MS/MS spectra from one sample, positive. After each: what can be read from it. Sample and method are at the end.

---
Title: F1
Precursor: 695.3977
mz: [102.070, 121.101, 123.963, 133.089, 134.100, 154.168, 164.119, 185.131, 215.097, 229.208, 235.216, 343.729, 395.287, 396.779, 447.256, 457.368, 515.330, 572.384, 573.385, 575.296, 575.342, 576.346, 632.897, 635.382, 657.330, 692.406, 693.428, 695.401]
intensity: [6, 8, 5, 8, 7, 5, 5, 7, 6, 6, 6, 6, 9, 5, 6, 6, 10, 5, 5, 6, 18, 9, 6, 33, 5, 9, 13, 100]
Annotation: Tentative composition C35H60NaO12+. This scan alone may not settle the call. Retention time: 415 s.

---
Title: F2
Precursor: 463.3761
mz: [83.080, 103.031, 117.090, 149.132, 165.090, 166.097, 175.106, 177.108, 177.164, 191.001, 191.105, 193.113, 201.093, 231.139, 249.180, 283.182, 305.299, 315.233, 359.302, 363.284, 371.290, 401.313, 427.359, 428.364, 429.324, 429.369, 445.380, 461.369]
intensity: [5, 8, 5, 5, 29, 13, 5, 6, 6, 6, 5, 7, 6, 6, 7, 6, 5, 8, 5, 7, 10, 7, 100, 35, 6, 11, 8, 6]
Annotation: Composition C29H51O4+; not identified further. This scan alone may not settle the call. Retention time: 447 s.

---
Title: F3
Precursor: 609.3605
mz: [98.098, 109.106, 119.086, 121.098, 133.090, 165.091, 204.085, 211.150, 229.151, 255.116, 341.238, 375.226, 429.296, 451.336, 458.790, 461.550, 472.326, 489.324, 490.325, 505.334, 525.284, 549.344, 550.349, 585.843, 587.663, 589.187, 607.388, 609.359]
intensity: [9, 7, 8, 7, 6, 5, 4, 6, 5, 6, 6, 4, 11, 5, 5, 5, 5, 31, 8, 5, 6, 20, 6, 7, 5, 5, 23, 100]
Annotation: Losses from the precursor: C6H12O6 to 429.296. Small ions: 165.091 C10H13O2+, 119.086 C9H11+. Retention time: 419 s.

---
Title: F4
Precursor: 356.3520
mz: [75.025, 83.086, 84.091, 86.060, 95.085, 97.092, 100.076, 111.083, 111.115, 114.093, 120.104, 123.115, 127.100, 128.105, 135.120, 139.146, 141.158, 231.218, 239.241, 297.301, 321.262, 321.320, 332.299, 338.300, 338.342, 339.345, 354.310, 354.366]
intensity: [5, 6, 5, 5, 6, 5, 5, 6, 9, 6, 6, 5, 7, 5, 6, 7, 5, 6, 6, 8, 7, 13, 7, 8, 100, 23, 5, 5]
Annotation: Losses from the precursor: H2O to 338.342. Assigned ions: 338.342 C22H44NO+, 83.086 C6H11+. Likely formula C22H45NO2 ([M+H]+, ion C22H46NO2+). Retention time: 425 s.

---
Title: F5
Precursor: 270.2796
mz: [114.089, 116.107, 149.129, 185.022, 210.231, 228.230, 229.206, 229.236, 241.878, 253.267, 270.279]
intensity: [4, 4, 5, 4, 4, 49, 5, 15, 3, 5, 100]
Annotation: Composition C17H36NO+; not identified further. This scan alone may not settle the call. Retention time: 436 s.

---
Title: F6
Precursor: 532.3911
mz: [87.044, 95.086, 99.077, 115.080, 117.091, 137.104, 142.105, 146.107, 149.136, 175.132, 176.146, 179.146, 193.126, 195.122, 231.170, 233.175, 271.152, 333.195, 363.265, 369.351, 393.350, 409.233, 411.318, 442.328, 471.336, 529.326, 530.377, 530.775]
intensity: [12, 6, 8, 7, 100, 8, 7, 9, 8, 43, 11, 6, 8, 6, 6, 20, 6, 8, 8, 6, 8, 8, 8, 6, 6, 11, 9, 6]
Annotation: Small ions: 95.086 C7H11+, 87.044 C4H7O2+. Retention time: 419 s.

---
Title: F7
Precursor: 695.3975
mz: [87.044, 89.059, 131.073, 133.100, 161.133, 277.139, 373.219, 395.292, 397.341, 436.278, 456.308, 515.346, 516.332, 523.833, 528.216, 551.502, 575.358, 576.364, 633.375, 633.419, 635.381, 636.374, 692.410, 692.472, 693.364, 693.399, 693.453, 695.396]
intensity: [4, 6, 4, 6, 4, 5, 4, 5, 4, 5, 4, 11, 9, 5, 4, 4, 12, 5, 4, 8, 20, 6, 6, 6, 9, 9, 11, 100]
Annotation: Tentative composition C35H60NaO12+. This scan alone may not settle the call. Retention time: 416 s.

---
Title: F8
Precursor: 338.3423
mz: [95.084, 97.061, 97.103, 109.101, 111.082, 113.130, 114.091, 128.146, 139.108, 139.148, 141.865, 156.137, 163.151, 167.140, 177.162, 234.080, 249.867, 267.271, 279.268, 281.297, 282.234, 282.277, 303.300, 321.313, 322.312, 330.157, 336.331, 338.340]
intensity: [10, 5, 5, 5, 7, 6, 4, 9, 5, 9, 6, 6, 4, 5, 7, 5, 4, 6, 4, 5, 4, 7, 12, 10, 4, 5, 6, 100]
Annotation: Losses from the precursor: C3H9N to 279.268. Peaks explained: 321.313 C22H41O+, 282.277 C18H36NO+, 139.148 C10H19+, 95.084 C7H11+. Composition C22H44NO+; not identified further. Retention time: 424 s.

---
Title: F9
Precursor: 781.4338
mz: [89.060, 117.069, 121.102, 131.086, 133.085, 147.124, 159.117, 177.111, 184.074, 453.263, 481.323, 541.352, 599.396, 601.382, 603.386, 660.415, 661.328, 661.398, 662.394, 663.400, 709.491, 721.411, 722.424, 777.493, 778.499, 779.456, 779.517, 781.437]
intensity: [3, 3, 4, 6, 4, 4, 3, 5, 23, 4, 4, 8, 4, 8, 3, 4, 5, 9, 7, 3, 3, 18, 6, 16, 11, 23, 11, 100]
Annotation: Losses from the precursor: C2H4O2 to 721.411. Small ions: 159.117 C12H15+, 147.124 C5H15N4O+, 131.086 C10H11+. Retention time: 418 s.

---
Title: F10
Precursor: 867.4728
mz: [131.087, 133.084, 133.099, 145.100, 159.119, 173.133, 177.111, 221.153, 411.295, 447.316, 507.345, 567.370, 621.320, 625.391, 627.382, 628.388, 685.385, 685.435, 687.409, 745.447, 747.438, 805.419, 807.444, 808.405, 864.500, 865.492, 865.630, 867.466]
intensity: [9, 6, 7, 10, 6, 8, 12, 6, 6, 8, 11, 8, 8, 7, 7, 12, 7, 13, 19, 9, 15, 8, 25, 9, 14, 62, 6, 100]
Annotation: Losses from the precursor: C6H12O6 to 687.409. Small ions: 173.133 C13H17+, 145.100 C11H13+. Retention time: 417 s.

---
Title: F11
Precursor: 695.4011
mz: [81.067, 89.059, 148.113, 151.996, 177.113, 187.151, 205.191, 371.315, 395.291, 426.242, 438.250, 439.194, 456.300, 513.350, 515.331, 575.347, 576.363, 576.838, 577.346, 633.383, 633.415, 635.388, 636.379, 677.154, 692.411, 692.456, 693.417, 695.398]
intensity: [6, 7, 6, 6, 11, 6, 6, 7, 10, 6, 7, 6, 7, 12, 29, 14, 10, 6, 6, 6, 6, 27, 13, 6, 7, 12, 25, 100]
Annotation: Tentative composition C35H60NaO12+. This scan alone may not settle the call. Retention time: 418 s.

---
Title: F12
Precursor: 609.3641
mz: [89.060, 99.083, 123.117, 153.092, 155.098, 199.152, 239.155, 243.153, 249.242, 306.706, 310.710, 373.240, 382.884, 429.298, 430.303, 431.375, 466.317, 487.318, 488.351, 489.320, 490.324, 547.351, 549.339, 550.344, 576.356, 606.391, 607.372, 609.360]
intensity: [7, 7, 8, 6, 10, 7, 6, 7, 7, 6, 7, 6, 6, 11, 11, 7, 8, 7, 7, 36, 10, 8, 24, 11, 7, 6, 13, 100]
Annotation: Losses from the precursor: C6H12O6 to 429.298. Small ions: 153.092 C9H13O2+, 123.117 C9H15+, 89.060 C4H9O2+. Possible markers: 89.060 (polyethylene glycol unit). Retention time: 419 s.

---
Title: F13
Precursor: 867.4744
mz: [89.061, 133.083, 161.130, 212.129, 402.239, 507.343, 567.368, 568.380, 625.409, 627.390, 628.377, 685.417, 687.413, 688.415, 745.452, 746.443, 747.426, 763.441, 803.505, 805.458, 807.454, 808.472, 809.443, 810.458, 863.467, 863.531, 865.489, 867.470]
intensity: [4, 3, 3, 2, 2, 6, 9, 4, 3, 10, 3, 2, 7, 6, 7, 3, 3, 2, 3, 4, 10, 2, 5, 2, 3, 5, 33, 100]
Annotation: Losses from the precursor: C2H4O2 to 807.454, C6H12O6 to 687.413. Retention time: 419 s.

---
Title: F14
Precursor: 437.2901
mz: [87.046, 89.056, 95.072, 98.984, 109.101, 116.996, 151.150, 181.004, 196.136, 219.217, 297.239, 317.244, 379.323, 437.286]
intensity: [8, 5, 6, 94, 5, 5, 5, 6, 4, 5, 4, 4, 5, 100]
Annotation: Tentative composition C25H41O6+. This scan alone may not settle the call. Retention time: 443 s.

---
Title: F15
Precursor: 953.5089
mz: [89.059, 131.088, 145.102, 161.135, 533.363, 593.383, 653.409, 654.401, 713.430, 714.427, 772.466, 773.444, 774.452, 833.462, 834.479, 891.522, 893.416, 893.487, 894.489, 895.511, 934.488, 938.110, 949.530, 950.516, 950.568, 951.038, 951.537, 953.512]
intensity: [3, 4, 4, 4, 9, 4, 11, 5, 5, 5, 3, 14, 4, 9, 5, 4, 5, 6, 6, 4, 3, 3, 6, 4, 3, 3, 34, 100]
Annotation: Losses from the precursor: C2H4O2 to 893.487, C6H12O6 to 773.444. Small ions: 145.102 C11H13+, 89.059 C4H9O2+. Retention time: 420 s.

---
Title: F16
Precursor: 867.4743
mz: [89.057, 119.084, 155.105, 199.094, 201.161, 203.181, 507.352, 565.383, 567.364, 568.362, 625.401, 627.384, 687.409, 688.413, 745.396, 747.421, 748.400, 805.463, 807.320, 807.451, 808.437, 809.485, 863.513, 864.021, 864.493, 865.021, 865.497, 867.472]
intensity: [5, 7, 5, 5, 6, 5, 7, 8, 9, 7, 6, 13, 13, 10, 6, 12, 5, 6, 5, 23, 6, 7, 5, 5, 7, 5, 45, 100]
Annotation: Losses from the precursor: C2H4O2 to 807.451, C6H12O6 to 687.409. Retention time: 418 s.

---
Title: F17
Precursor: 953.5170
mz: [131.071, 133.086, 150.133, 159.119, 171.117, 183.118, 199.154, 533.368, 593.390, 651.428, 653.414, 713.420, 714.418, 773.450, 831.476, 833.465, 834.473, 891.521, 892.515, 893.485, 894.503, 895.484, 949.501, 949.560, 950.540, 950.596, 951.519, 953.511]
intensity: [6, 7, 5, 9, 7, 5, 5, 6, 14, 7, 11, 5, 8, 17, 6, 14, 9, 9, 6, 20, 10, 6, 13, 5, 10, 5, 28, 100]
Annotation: Losses from the precursor: C6H12O6 to 773.450. Small ions: 171.117 C13H15+, 131.071 C6H11O3+. Retention time: 419 s.

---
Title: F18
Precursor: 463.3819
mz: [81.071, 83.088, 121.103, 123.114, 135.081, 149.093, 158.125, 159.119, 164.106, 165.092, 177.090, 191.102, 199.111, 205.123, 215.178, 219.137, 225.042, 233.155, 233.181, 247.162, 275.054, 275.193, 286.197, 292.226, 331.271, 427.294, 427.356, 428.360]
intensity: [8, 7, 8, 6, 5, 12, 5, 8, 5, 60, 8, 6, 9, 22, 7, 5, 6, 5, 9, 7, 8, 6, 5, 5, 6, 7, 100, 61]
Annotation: Small ions: 165.092 C10H13O2+, 135.081 C9H11O+. Retention time: 445 s.

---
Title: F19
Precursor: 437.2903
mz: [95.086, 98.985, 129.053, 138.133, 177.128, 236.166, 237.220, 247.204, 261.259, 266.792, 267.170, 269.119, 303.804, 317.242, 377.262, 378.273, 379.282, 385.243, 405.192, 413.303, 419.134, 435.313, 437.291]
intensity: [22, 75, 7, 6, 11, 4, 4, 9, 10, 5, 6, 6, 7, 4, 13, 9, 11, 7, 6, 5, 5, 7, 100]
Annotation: Losses from the precursor: C6H8O6 to 261.259. Tentative composition C25H41O6+. This scan alone may not settle the call. Retention time: 445 s.

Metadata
Source: Homo sapiens
Instrument: maXis
Study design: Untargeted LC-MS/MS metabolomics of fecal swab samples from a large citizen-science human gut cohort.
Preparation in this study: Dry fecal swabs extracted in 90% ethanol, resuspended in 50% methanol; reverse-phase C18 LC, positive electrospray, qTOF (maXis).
This injection: clinical group: unhealthy (not otherwise specified); material: feces; extract: 90% ethanol, resuspended in 50% methanol
Project: AmericanGut3K dataset
Keywords: Fecal
